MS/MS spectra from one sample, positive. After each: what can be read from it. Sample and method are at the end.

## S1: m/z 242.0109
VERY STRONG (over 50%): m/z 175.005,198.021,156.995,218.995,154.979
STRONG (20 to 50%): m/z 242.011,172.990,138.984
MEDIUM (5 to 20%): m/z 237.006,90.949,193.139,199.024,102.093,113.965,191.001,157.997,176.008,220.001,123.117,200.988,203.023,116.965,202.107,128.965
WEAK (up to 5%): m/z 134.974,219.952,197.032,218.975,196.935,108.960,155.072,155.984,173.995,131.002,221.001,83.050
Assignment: Probably not a sample metabolite as such: iron adduct ion, FeC8H12NO4+. Estimated probability 0.91. It comes off at 0.9 min.

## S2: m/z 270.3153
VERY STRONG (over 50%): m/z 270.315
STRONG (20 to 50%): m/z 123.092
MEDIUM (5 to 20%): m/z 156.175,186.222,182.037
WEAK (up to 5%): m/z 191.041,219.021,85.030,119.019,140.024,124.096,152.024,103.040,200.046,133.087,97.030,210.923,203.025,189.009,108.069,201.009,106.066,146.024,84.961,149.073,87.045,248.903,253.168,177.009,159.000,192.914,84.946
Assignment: Ion formula probably C18H40N+. It comes off at 0.9 min.

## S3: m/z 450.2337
VERY STRONG (over 50%): m/z 155.070,433.206 [C20H33O10+ (loss of NH3)]
STRONG (20 to 50%): m/z 173.081,434.210,217.107 [C10H17O5+]
MEDIUM (5 to 20%): m/z 111.044 [C6H7O2+],156.074,389.182 [C18H29O9+ (loss of C2H7NO)],83.050 [C5H7O+],129.056 [C6H9O3+]
WEAK (up to 5%): m/z 83.087,390.189,218.114,435.215,127.077,174.086,101.061,113.061,199.099,345.160
Assignment: [M+NH4]+ of C20H32O10, probably 1,4,7,14,17,20-hexaoxacyclohexacosane-8,13,21,26-tetrone, O=C1CCCCC(=O)OCCOCCOC(=O)CCCCC(=O)OCCOCCO1. Likely class: Carboxylic acids and derivatives. Estimated probability 0.74. It comes off at 1.0 min.
Candidates for C20H32O10 [M+NH4]+, with the chance of each: 1,4,7,14,17,20-hexaoxacyclohexacosane-8,13,21,26-tetrone, O=C1CCCCC(=O)OCCOCCOC(=O)CCCCC(=O)OCCOCCO1: 0.74; not listed: 0.26

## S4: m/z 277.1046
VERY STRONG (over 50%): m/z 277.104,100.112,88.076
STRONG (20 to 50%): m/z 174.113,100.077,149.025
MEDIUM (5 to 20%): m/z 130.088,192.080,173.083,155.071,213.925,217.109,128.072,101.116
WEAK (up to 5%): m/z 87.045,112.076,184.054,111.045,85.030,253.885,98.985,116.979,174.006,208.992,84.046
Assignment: Ion formula probably C10H22KO6+. Another ion of the same compound would help confirm this. Some main peaks are unassigned, so the spectrum may be mixed. It comes off at 1.0 min.

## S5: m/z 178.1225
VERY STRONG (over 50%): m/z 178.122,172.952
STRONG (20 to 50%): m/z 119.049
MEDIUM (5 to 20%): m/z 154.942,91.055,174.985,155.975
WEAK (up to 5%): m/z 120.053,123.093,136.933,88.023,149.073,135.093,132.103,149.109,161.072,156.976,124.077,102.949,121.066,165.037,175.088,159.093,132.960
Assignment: Ion formula probably C11H16NO+. It comes off at 1.0 min.

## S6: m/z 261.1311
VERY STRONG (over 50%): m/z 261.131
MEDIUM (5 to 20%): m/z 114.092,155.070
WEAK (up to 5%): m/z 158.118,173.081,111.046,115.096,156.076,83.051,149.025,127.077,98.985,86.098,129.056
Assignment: Ion formula C10H22NaO6+; adduct and structure open. Another ion of the same compound would help confirm this. It comes off at 1.0 min.

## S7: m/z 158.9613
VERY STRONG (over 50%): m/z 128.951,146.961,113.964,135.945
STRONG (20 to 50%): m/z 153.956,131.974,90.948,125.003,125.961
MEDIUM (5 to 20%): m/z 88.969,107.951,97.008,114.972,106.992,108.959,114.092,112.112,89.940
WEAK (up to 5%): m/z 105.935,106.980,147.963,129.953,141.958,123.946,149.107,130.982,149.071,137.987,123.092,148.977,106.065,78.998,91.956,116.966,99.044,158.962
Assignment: Reads as inorganic or metal-containing ion. Estimated probability 0.80. It comes off at 1.0 min.

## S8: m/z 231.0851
VERY STRONG (over 50%): m/z 231.088 [C9H12N4NaO2+ (precursor)]
STRONG (20 to 50%): m/z 171.065 [C7H8N4Na+ (loss of C2H4O2)]
MEDIUM (5 to 20%): m/z 208.959,84.960,85.030 [C4H5O2+],87.045 [C4H7O2+],192.912
WEAK (up to 5%): m/z 98.061 [C5H8NO+],214.061 [C9H9N3NaO2+ (loss of NH3)],210.923,155.976,178.949,86.098,174.130,111.046 [C6H7O2+],99.045 [C5H7O2+],188.927,173.001,78.962,132.103,105.026
Assignment: Likely formula C9H12N4O2 ([M+Na]+, ion C9H12N4NaO2+). This scan alone may not settle the call. Estimated probability 0.82. It comes off at 1.0 min.

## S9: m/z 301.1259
VERY STRONG (over 50%): m/z 301.126 [C13H18N4NaO3+ (precursor)]
STRONG (20 to 50%): m/z 136.064
MEDIUM (5 to 20%): m/z 214.062 [C11H8N3O2+ (loss of C2H10NNaO)],177.067,102.093 [C5H12NO+],155.072,268.894
WEAK (up to 5%): m/z 89.060,137.067,114.093 [C6H12NO+],178.074,283.180,100.077 [C5H10NO+],97.030 [C5H5O2+],228.989
Assignment: Likely formula C13H18N4O3 ([M+Na]+, ion C13H18N4NaO3+). Another ion of the same compound would help confirm this. Estimated probability 0.80. It comes off at 1.0 min.

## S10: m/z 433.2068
VERY STRONG (over 50%): m/z 155.070
STRONG (20 to 50%): m/z 433.206 [C20H33O10+ (precursor)],173.081
MEDIUM (5 to 20%): m/z 217.107 [C10H17O5+],111.044 [C6H7O2+],156.074,389.180 [C18H29O9+ (loss of C2H4O)],83.050 [C5H7O+]
WEAK (up to 5%): m/z 127.075 [C7H11O2+],129.055 [C6H9O3+],101.060,113.060,218.110,390.183,261.133,199.096,174.084,345.154,83.086,112.048
Assignment: Tentatively 1,4,7,14,17,20-hexaoxacyclohexacosane-8,13,21,26-tetrone, O=C1CCCCC(=O)OCCOCCOC(=O)CCCCC(=O)OCCOCCO1 (C20H32O10, [M+H]+). Likely class: Carboxylic acids and derivatives. Estimated probability 0.67. It comes off at 1.0 min.
Candidates for C20H32O10 [M+H]+, with the chance of each: 1,4,7,14,17,20-hexaoxacyclohexacosane-8,13,21,26-tetrone, O=C1CCCCC(=O)OCCOCCOC(=O)CCCCC(=O)OCCOCCO1: 0.67; not listed: 0.33

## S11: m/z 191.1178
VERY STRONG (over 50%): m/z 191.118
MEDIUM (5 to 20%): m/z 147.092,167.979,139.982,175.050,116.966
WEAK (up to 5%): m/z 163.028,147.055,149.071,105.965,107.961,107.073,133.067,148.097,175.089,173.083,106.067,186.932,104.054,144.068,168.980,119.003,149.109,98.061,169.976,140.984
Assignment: Ion formula probably C11H15N2O+. This scan alone may not settle the call. It comes off at 1.0 min.

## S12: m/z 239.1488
VERY STRONG (over 50%): m/z 89.060 [C4H9O2+ from *CCOCCO]
STRONG (20 to 50%): m/z 133.086
MEDIUM (5 to 20%): m/z 194.944,215.915,233.923,171.924,195.126,217.963,177.069,203.915,188.927,194.095,211.944,185.903,193.932,90.064
WEAK (up to 5%): m/z 125.017,81.071,200.921,95.087,88.077,177.114,149.073,233.904,165.067,153.914,114.092,187.918,107.072,151.098,155.977,90.093,84.961,134.091,177.055
Assignment: [M+H]+ of C10H22O6, probably pentaethylene glycol, OCCOCCOCCOCCOCCO. Likely class: Organooxygen compounds. Estimated probability 0.74. It comes off at 1.0 min.
Candidates for C10H22O6 [M+H]+, with the chance of each: pentaethylene glycol, OCCOCCOCCOCCOCCO: 0.74; not listed: 0.26

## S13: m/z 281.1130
VERY STRONG (over 50%): m/z 219.076 [C11H11N2O3+ (loss of C2H6O2)]
STRONG (20 to 50%): m/z 89.061 [C4H9O2+],107.071 [C4H11O3+],237.087 [C11H13N2O4+ (loss of C2H4O)],193.100
MEDIUM (5 to 20%): m/z 88.076 [C4H10NO+],220.083,136.064,175.053,149.073 [C8H9N2O+],120.082 [C8H10N+],147.057 [C8H7N2O+],87.045 [C4H7O2+],133.088,238.093
WEAK (up to 5%): m/z 203.026,166.089,245.188,237.136,81.071,148.063,177.067,221.860,150.080,88.041,221.034,194.102,178.074,114.874,178.787
Assignment: Ion formula probably C13H17N2O5+. This scan alone may not settle the call. Estimated probability 0.73. It comes off at 1.0 min.
Candidates for C13H18N2O6 [M+H-H2O]+, with the chance of each: Cc1ccc(NC(=O)OCCO)cc1NC(=O)OCCO: 0.16; not listed: 0.84

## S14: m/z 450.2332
VERY STRONG (over 50%): m/z 155.070,433.207 [C20H33O10+ (loss of NH3)]
STRONG (20 to 50%): m/z 173.081,434.210
MEDIUM (5 to 20%): m/z 217.107 [C10H17O5+],111.044 [C6H7O2+],156.074,389.180 [C18H29O9+ (loss of C2H7NO)]
WEAK (up to 5%): m/z 129.056 [C6H9O3+],435.220,83.051 [C5H7O+],127.077,390.190,433.150,345.158,218.113,199.099,101.061,83.087,261.137
Assignment: [M+NH4]+ of C20H32O10, probably 1,4,7,14,17,20-hexaoxacyclohexacosane-8,13,21,26-tetrone, O=C1CCCCC(=O)OCCOCCOC(=O)CCCCC(=O)OCCOCCO1. Likely class: Carboxylic acids and derivatives. Estimated probability 0.74. It comes off at 1.1 min.
Candidates for C20H32O10 [M+NH4]+, with the chance of each: 1,4,7,14,17,20-hexaoxacyclohexacosane-8,13,21,26-tetrone, O=C1CCCCC(=O)OCCOCCOC(=O)CCCCC(=O)OCCOCCO1: 0.74; not listed: 0.26

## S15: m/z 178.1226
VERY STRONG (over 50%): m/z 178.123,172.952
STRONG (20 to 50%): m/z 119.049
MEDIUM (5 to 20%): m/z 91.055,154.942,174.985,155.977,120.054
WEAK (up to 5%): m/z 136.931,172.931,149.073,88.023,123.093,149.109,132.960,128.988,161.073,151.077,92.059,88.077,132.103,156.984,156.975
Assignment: Ion formula probably C11H16NO+. It comes off at 1.1 min.

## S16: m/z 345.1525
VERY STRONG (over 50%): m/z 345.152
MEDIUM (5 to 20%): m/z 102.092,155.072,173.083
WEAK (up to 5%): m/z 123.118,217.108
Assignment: Ion formula probably C14H26NaO8+. Another ion of the same compound would help confirm this. It comes off at 1.1 min.

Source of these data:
Source: Homo sapiens
Instrument: Q Exactive
Study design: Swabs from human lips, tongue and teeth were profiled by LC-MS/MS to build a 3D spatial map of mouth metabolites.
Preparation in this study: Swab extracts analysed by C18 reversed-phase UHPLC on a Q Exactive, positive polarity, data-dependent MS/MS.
Method: C18 RP-UHPLC, Q Exactive, positive mode
Material: mouth swab
Project: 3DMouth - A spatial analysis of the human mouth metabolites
Tags: Human, Swab, Mouth, Teeth
